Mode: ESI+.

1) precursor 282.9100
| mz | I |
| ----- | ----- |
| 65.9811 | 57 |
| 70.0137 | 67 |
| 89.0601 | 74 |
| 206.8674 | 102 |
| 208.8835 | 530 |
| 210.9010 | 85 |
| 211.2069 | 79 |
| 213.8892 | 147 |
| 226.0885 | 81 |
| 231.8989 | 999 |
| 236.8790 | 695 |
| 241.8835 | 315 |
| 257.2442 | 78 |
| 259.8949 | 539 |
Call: Reads as inorganic or metal-containing ion. (p = 0.80). RT = 430 s

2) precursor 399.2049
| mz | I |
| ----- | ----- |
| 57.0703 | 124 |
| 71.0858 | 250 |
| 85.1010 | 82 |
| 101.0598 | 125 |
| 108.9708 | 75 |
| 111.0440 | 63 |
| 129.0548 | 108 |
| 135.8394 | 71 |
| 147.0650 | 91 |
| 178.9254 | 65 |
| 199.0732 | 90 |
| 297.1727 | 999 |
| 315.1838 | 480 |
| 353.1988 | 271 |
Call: Formula candidates: C18H31N4O4S+ (86% of fragment height). Losses from the precursor: CH2O2 to 353.1988. Low-mass fragments fit 129.0548 C6H9O3+, 111.0440 C6H7O2+, 101.0598 C5H9O2+, 85.1010 C6H13+, 71.0858 C5H11+, 57.0703 C4H9+. RT = 407 s

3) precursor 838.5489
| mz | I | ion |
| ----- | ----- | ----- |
| 54.0321 | 58 |  |
| 71.0856 | 79 | C5H11+ |
| 73.0286 | 999 | C3H5O2+ |
| 87.0441 | 101 | C4H7O2+ |
| 89.0598 | 179 | C4H9O2+ |
| 103.9260 | 70 |  |
| 133.0865 | 81 | C6H13O3+ |
| 134.8490 | 71 |  |
| 247.2061 | 83 | C17H27O+ |
| 364.3017 | 83 |  |
| 454.4546 | 81 |  |
| 616.4053 | 83 | C32H58NO10+ |
| 634.0765 | 88 |  |
Call: Tentatively CCCCCCCCCc1ccc(OCCOCCOCCOCCOCCOCCOCCOCCOCCOCCOCCOCCOCC(=O)OC)cc1 or a related isomer (C42H76O15, [M+NH4]+). (p = 0.51). RT = 424 s.
Ranked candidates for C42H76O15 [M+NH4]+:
  CCCCCCCCCc1ccc(OCCOCCOCCOCCOCCOCCOCCOCCOCCOCCOCCOCCOCCC(=O)O)cc1, p=20%
  CCCCCCCCCc1ccc(OCCOCCOCCOCCOCCOCCOCCOCCOCCOCCOCCOCCOCCOC=O)cc1 (in silico), p=13%
  CCCCCCCCCc1ccc(OCCOCCOCCOCCOCCOCCOCCOCCOCCOCCOCCOCCOCC(=O)OC)cc1, p=5%
  not listed, p=62%

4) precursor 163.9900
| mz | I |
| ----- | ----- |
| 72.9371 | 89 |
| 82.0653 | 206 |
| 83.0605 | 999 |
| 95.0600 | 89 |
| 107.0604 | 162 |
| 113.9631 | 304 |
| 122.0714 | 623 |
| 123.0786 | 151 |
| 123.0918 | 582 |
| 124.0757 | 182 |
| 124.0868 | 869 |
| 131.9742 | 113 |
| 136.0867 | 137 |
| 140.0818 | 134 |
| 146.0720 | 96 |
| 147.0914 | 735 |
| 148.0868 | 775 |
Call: No annotation. RT = 564 s

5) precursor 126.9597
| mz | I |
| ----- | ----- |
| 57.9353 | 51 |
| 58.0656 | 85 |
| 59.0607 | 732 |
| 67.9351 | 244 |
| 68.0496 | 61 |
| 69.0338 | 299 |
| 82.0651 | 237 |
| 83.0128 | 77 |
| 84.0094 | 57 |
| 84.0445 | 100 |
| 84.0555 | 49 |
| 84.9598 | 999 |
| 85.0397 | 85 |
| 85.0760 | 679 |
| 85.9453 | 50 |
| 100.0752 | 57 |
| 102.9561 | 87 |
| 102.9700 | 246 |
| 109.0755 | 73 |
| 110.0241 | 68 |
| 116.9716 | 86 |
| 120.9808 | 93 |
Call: Not annotated. RT = 487 s

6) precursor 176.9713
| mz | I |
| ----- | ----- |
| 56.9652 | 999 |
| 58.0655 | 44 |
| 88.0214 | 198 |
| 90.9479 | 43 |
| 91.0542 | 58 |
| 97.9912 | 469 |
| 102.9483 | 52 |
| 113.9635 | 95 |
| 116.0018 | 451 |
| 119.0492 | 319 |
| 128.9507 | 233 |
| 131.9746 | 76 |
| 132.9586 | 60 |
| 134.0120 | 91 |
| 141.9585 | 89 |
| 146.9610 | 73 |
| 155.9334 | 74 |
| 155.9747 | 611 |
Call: Reads as inorganic or metal-containing ion. (p = 0.80). RT = 399 s

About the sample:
Organism: Homo sapiens
Acquired on: Q Exactive
Preparation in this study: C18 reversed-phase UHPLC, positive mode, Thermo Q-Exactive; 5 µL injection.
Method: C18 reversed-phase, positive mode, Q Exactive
Time: 19:00
Dataset: SEED - - part 1 Jan 2018
Accession: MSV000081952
